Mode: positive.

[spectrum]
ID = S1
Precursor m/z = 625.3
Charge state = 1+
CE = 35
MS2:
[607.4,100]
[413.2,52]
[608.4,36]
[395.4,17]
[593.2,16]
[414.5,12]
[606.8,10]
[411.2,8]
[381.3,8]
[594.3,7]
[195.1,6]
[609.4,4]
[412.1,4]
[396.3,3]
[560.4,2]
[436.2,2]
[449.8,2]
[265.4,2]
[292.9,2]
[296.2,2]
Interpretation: Best ion formula, uncertain: C38H41O8+. This spectrum alone may not be enough to confirm it. RT = 13.5 min

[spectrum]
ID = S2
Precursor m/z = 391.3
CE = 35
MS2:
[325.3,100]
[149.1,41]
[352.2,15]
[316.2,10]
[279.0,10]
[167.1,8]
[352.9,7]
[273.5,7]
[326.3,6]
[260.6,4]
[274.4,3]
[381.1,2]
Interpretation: Best ion formula, uncertain: C24H39O4+. This spectrum alone may not be enough to confirm it. RT = 13.9 min

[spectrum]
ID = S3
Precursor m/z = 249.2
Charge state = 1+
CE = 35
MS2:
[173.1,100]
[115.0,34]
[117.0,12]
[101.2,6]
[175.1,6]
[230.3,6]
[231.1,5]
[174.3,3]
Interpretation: Best ion formula, uncertain: C13H29O4+. This spectrum alone may not be enough to confirm it. RT = 33.9 min

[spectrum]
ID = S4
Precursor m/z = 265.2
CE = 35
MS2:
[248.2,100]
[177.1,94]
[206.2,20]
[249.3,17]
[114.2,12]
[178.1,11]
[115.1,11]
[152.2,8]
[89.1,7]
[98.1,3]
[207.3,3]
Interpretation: Best ion formula, uncertain: C14H21N2O3+. This spectrum alone may not be enough to confirm it. RT = 15.8 min

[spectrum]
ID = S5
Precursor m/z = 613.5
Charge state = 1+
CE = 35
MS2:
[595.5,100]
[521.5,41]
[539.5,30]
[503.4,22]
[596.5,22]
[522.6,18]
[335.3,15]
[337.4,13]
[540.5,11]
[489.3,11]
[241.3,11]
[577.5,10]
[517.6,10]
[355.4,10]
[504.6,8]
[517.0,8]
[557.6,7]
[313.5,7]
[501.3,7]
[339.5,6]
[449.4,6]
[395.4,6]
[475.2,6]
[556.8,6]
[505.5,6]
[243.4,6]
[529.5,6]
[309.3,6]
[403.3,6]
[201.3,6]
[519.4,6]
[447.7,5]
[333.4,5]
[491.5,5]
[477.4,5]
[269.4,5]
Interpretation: Best ion formula, uncertain: C39H65O5+. This spectrum alone may not be enough to confirm it. RT = 54.9 min

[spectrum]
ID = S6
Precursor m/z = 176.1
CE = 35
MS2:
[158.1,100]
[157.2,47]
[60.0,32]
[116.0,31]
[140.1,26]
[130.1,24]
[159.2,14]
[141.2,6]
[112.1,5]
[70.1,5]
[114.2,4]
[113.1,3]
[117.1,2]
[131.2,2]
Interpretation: Best ion formula, uncertain: C7H14NO4+. This spectrum alone may not be enough to confirm it. RT = 5.8 min

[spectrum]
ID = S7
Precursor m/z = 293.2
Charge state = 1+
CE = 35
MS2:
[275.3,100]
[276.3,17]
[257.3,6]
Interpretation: Best ion formula, uncertain: C18H29O3+. This spectrum alone may not be enough to confirm it. RT = 39.0 min

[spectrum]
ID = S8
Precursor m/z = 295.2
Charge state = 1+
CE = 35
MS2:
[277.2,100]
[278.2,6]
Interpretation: Best ion formula, uncertain: C18H31O3+. This spectrum alone may not be enough to confirm it. RT = 41.6 min

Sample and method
Study organism: Solanum melongena
MS platform: LTQ-FT (Thermo Fisher Scientific)
Sample: cultivar: Senryounigou; tissue: fruit; organism: Solanum melongena
Data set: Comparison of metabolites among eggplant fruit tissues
